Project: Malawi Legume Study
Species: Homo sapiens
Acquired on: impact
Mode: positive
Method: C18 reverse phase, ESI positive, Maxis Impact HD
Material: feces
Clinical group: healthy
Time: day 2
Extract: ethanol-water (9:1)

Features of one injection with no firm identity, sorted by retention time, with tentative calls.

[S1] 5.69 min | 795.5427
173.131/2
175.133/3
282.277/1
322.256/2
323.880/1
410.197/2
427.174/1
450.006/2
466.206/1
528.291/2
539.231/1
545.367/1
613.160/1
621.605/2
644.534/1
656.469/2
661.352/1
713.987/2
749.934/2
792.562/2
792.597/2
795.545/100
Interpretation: Best ion formula, uncertain: C39H80NaO14+. This ion alone may not settle the call.

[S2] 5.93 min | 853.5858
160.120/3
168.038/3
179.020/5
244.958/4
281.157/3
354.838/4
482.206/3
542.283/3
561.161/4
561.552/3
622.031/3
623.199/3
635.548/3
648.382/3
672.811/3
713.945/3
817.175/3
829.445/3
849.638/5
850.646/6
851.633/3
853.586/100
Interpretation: Best ion formula, uncertain: C42H86NaO15+. This ion alone may not settle the call.

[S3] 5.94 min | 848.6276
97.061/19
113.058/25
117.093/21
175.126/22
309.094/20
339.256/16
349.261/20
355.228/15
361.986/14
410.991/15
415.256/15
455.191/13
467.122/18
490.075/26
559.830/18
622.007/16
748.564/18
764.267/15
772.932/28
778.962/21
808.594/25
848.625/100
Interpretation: Best ion formula, uncertain: C42H90NO15+. This ion alone may not settle the call. Much of the strong signal is not assigned to this ion.

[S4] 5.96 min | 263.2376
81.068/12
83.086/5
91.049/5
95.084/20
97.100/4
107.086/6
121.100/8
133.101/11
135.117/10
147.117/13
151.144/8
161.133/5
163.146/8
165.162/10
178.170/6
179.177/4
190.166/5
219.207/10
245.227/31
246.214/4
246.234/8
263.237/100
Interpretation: The ion is C18H31O+. A better scan would help confirm this.

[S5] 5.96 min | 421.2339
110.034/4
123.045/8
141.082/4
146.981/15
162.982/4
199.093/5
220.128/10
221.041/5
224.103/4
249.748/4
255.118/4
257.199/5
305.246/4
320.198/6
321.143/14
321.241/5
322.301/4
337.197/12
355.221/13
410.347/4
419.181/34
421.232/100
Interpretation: The ion is C18H39NaO7P+. A better scan would help confirm this.

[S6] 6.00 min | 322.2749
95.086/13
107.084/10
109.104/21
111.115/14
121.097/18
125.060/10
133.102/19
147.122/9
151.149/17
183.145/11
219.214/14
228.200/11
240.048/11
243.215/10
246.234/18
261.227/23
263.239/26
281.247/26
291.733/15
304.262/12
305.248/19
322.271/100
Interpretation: The ion is C20H36NO2+.

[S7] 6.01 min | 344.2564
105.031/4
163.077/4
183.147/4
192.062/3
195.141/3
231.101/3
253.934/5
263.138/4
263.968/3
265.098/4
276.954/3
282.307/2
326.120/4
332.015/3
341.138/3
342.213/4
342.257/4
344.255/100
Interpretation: The ion is C20H35NNaO2+. This ion alone may not settle the call.

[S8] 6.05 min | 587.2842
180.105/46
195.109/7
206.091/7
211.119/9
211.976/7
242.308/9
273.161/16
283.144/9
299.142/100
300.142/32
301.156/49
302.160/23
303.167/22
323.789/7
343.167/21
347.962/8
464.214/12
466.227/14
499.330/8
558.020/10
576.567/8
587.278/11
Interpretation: Best ion formula, uncertain: C33H39N4O6+. A better scan would help confirm this. Estimated probability 0.73.
Assigned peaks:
m/z 195.109 C5H15N4O4+
m/z 206.091 C10H12N3O2+
m/z 283.144 C17H19N2O2+
m/z 299.142 C22H19O+
m/z 301.156 C17H21N2O3+
m/z 343.167 C19H23N2O4+
m/z 466.227 C30H30N2O3+•

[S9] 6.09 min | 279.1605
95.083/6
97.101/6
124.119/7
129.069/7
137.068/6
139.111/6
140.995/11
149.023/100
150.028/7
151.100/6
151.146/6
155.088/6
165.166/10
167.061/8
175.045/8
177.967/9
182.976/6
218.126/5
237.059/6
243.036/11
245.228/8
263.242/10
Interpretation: C16H23O4+; most likely C16H22O4 as [M+H]+. No structure assigned. Estimated probability 0.89.
Assigned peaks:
m/z 97.101 C7H13+ loss of C9H10O4
m/z 129.069 C10H9+ loss of C6H14O4
m/z 139.111 C9H15O+ loss of C7H8O3
m/z 149.023 C8H5O3+ loss of C8H18O
Chance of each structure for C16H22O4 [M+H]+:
Octyl hydrogen phthalate, CCCCCCCCOC(=O)c1ccccc1C(=O)O (0.12)
Dibutyl phthalate, CCCCOC(=O)c1ccccc1C(=O)OCCCC (0.10)
Diisobutyl phthalate, CC(C)COC(=O)c1ccccc1C(=O)OCC(C)C (0.04)
not listed (0.74)

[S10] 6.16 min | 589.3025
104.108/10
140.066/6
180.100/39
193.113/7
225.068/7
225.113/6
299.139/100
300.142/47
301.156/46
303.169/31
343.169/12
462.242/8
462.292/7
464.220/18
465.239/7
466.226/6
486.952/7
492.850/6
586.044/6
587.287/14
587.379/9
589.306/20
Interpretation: Best ion formula, uncertain: C33H41N4O6+. Estimated probability 0.79.
Assigned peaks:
m/z 104.108 C5H14NO+
m/z 299.139 C17H19N2O3+
m/z 301.156 C17H21N2O3+
m/z 303.169 C17H23N2O3+
m/z 343.169 C24H23O2+
m/z 462.242 C32H32NO2+ loss of CH9N3O4
m/z 462.292 C32H36N3+ loss of CH5NO6
m/z 465.239 C27H33N2O5+ loss of C6H8N2O
m/z 589.306 C33H41N4O6+ precursor
Chance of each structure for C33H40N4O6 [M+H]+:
CCC1=C(C)C(=Cc2[nH]c(Cc3[nH]c(C=C4NC(=O)C(C)=C4CC)c(C)c3CCC(=O)O)c(CCC(=O)O)c2C)NC1=O (0.20)
C=CC1=C(C)C(CC2=NC(=Cc3[nH]c(CC4NC(=O)C(C)=C4CC)c(C)c3CCC(=O)O)C(CCC(=O)O)=C2C)NC1=O (0.11)
CCC1=C(C)C(C=c2[nH]c(=Cc3[nH]c(C=C4NC(=O)C(C)C4CC)c(C)c3CCC(=O)O)c(CCC(=O)O)c2C)=NC1=O (0.09)
C=CC1=C(C)C(Cc2[nH]c(Cc3[nH]c(CC4=C(CC)C(C)C(=O)N4)c(C)c3CCC(=O)O)c(CCC(=O)O)c2C)=NC1=O (0.04)
C=CC1=C(C)C(Cc2[nH]c(Cc3[nH]c(CC4=NC(=O)C(C)C4CC)c(C)c3CCC(=O)O)c(CCC(=O)O)c2C)=NC1=O (0.04)
not listed (0.52)

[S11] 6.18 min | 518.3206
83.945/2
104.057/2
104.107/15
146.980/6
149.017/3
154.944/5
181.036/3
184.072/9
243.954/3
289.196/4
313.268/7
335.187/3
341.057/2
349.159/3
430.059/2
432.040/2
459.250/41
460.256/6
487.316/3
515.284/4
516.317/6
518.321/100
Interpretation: Probably LPC 16:0, C24H50NO7P, as [M+Na]+. Estimated probability 0.88.
Assigned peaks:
m/z 104.107 C5H14NO+
m/z 184.072 C9H12O4+•
m/z 459.250 C21H41NaO7P+ loss of C3H9N

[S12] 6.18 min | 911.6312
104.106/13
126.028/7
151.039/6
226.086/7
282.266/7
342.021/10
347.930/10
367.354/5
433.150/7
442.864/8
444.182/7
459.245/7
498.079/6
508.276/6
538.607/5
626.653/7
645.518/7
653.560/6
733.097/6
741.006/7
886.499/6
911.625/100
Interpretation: The ion is C45H92NaO16+. This ion alone may not settle the call.

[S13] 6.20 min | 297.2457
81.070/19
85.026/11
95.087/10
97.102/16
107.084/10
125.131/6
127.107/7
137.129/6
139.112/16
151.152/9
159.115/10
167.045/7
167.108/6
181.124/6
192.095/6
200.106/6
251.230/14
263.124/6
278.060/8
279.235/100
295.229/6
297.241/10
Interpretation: Precursor loses H2O to 279.235. By mass alone: 97.102 C7H13+, 81.070 C6H9+. No formula scored well. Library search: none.

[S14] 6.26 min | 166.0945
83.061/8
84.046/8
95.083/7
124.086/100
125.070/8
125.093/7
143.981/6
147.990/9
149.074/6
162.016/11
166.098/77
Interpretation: By mass alone: 124.086 C6H10N3+, 83.061 C4H7N2+. No formula scored well. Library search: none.

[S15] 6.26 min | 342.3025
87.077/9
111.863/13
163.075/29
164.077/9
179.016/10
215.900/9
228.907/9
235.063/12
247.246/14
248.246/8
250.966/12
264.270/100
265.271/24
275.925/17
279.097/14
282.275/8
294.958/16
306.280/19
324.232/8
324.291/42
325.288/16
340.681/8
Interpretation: Best ion formula, uncertain: C20H40NO3+.
